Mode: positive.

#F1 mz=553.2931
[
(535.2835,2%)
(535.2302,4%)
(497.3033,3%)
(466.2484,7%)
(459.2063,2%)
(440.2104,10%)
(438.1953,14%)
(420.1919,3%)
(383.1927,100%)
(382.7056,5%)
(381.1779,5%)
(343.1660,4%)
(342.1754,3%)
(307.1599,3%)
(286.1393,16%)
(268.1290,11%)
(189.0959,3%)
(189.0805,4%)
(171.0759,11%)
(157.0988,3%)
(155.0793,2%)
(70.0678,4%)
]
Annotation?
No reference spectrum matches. Tentative formulas, best first: C28H45N2O7S+, score 0.14. RT 10.4 min.

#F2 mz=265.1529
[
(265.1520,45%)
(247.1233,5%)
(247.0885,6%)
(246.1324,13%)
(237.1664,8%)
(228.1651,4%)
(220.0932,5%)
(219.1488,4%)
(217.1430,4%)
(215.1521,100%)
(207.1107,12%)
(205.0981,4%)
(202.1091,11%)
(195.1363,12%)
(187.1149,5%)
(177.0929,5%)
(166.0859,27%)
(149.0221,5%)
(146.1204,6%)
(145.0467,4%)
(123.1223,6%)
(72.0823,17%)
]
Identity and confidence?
Best ion formula, uncertain: C14H21N2O3+. A better scan would help confirm this. RT 10.8 min.

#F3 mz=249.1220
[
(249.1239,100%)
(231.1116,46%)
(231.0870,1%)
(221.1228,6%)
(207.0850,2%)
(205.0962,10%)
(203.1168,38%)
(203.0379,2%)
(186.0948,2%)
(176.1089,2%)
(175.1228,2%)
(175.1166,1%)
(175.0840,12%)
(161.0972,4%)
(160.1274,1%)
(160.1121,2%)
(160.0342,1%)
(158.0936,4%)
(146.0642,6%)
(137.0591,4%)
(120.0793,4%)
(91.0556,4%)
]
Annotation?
Reads as calcium adduct ion (CaC9H23NO4+). RT 10.7 min.

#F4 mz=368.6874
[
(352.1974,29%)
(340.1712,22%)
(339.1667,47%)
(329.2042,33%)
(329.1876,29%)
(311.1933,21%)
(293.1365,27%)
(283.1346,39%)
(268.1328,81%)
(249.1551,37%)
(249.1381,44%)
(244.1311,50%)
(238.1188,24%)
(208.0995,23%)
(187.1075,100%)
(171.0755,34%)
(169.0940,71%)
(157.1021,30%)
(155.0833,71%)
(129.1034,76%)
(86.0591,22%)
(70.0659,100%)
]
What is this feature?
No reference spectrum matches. No formula scored well. Small ions: 157.1021 C12H13+, 86.0591 C4H8NO+, 70.0659 C4H8N+. Often a marker: 70.0659 (proline immonium); isomers are possible. RT 10.6 min.

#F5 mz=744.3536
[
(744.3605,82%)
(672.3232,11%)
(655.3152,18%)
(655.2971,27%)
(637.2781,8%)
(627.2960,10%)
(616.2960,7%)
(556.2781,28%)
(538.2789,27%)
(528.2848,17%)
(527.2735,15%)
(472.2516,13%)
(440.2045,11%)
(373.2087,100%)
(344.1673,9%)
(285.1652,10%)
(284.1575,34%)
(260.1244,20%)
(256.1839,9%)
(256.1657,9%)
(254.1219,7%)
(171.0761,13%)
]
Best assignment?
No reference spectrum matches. No formula scored well. RT 10.5 min.

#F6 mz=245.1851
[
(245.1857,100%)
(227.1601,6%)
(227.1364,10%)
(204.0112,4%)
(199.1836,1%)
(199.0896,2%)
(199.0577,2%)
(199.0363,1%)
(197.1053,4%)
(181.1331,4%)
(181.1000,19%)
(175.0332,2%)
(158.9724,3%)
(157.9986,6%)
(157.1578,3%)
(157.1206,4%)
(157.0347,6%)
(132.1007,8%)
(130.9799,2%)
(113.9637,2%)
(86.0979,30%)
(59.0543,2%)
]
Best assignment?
Likely formula C12H24N2O3 ([M+H]+, ion C12H25N2O3+). RT 10.7 min.

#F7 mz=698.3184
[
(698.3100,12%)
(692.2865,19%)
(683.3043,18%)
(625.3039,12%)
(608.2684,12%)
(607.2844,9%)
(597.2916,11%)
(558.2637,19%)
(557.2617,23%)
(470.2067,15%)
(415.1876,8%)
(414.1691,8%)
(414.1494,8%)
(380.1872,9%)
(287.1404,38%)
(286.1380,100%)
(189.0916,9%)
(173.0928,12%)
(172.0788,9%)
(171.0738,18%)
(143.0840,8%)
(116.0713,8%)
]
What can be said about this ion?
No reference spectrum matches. No formula scored well. Small ions: 116.0713 C5H10NO2+. RT 10.8 min.

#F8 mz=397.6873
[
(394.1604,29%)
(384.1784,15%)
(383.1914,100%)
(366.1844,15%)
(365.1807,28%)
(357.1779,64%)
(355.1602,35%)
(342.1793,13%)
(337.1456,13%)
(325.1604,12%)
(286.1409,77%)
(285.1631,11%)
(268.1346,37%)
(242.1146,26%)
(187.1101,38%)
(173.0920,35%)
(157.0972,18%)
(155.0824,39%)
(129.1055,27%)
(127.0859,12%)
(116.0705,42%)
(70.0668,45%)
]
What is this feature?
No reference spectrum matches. No formula scored well. Small ions: 116.0705 C5H10NO2+, 70.0668 C4H8N+. Often a marker: 70.0668 (proline immonium); isomers are possible. RT 10.7 min.

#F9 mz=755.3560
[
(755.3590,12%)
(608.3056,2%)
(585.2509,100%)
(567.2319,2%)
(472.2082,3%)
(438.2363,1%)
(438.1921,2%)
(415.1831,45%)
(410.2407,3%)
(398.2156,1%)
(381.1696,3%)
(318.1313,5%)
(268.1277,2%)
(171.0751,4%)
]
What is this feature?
Best ion formula, uncertain: C32H51N8O13+. RT 10.9 min.

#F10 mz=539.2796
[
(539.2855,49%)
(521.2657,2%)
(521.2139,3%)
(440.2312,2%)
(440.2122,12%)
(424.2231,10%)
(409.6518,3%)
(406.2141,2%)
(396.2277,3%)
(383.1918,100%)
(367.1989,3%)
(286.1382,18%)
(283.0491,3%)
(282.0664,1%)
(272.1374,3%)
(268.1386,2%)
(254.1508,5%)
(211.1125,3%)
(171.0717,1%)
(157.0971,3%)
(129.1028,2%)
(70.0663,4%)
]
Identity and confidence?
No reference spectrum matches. Tentative formulas, best first: C27H43N2O7S+, score 0.09. RT 10.7 min.

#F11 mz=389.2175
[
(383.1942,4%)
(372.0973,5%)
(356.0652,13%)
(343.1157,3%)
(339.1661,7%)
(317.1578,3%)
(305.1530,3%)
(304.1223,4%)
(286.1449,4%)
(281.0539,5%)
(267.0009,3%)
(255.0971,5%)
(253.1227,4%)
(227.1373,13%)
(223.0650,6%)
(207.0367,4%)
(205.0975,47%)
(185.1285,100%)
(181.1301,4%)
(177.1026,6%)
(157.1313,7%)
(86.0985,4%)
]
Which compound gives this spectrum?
Best ion formula, uncertain: C20H29N4O4+. RT 10.8 min.
Peaks: 177.1026 C10H13N2O+; 185.1285 C9H17N2O2+; 205.0975 C11H13N2O2+; 227.1373 C11H19N2O3+

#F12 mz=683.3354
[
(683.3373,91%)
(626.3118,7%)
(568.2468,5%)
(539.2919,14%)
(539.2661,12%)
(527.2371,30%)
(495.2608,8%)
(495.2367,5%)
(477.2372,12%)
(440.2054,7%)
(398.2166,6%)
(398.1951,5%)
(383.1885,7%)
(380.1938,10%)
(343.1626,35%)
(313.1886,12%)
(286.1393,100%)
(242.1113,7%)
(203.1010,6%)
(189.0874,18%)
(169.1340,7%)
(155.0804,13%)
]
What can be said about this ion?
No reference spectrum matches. Tentative formulas, best first: C33H51N2O13+, score 0.09. RT 10.4 min.

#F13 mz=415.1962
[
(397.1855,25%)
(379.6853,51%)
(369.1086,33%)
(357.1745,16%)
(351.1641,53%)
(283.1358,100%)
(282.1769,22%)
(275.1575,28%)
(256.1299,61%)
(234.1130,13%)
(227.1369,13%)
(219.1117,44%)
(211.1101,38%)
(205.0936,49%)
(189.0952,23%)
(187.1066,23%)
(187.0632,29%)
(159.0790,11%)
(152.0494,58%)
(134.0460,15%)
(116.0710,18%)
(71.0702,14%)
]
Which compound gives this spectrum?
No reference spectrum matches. No formula scored well. Mass differences fit H2O to 397.1855. Small ions: 116.0710 C5H10NO2+. RT 10.8 min.

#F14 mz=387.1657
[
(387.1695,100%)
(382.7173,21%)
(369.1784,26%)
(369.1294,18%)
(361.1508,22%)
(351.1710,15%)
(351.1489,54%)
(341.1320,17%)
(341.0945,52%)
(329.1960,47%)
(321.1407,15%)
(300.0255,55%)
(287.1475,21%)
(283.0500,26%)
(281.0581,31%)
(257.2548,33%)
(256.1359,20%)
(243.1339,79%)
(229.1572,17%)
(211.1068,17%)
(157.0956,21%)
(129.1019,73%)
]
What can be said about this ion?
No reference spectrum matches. No formula scored well. RT 10.7 min.

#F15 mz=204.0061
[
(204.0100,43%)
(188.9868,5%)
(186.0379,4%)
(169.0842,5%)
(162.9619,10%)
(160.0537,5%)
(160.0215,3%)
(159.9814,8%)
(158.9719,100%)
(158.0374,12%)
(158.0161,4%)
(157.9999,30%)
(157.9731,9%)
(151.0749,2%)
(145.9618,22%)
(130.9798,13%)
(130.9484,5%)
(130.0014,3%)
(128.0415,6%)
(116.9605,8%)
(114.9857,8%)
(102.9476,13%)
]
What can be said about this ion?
Likely inorganic or metal-containing ion. RT 10.6 min.

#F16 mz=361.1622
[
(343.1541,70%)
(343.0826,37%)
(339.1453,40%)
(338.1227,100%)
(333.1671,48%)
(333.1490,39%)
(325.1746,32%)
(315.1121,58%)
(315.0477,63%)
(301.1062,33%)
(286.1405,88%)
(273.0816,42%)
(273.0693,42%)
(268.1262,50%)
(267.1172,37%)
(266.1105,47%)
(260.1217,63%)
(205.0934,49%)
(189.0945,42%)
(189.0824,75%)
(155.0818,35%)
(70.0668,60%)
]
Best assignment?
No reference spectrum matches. No formula scored well. Mass differences fit H2O to 343.1541, CO to 333.1671. Small ions: 70.0668 C4H8N+. Often a marker: 70.0668 (proline immonium); isomers are possible. RT 10.7 min.

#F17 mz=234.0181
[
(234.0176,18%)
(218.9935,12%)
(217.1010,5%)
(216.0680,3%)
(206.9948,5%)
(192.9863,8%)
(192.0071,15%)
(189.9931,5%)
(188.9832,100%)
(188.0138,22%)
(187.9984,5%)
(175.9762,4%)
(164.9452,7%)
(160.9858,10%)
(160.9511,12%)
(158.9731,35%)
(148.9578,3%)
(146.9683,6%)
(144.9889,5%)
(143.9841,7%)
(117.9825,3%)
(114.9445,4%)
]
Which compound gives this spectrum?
Likely inorganic or metal-containing ion. RT 10.6 min.

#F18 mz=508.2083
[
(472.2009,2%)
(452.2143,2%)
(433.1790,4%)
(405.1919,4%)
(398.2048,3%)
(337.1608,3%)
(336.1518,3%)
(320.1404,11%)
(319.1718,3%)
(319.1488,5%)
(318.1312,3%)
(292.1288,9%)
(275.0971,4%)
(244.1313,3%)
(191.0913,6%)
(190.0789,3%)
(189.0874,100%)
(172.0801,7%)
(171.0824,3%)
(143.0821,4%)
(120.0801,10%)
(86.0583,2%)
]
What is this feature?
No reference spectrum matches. Tentative formulas, best first: C27H30N3O7+, score 0.36. RT 10.5 min.

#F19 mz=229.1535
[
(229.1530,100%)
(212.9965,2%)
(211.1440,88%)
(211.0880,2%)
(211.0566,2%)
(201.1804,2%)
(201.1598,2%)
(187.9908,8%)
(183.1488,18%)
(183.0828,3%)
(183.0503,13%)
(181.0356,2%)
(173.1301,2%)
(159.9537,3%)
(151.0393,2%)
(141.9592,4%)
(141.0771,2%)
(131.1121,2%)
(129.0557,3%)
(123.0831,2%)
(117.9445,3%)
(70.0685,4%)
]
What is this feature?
Best ion formula, uncertain: C11H21N2O3+. RT 10.7 min.
Peaks: 183.1488 C10H19N2O+ (loss of CH2O2); 211.1440 C11H19N2O2+ (loss of H2O); 229.1530 precursor

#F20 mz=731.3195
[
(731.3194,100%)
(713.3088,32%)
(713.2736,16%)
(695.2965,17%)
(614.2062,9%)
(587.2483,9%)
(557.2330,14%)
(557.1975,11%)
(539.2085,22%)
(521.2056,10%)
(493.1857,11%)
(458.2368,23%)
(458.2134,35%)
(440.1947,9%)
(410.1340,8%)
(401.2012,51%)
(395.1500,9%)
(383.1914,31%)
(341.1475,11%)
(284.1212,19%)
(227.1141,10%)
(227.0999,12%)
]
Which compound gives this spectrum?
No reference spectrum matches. Tentative formulas, best first: C40H47N2O11+, score 0.46. Mass differences fit H2O to 713.3088, 2 H2O to 695.2965. RT 10.7 min.

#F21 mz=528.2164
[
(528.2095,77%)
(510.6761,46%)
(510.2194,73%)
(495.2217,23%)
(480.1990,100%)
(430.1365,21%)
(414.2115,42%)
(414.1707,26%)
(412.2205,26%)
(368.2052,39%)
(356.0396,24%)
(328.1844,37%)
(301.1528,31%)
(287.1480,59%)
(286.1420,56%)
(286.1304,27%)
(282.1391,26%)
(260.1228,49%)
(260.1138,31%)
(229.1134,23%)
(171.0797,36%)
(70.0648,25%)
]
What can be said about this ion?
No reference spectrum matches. No formula scored well. Small ions: 70.0648 C4H8N+. Often a marker: 70.0648 (proline immonium); isomers are possible. RT 10.6 min.

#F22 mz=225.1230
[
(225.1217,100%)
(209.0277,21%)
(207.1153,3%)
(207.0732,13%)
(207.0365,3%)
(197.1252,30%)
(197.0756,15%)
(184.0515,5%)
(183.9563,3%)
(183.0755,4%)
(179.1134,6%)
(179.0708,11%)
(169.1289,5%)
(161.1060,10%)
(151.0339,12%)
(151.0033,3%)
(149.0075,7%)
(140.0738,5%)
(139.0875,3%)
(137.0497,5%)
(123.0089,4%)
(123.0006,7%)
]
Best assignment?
Best ion formula, uncertain: C11H17N2O3+. Another ion of the same compound would help confirm this. RT 10.5 min.

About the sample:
Organism: Aspergillus sydowii
Mass spectrometer: TripleTOF 5600
Study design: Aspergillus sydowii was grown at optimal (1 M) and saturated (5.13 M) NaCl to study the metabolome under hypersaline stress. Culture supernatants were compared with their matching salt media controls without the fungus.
Material: culture supernatant
Treatment: 1 M NaCl (optimal)
Time: 4 days
Method: TripleTOF 5600+ positive, Phenyl-Hexyl nanoLC
Strain: EXF-12860
Study: Untargeted Metabolomics of cell-free extracts from Aspergillus sydowii grown under low- and high-salt conditions
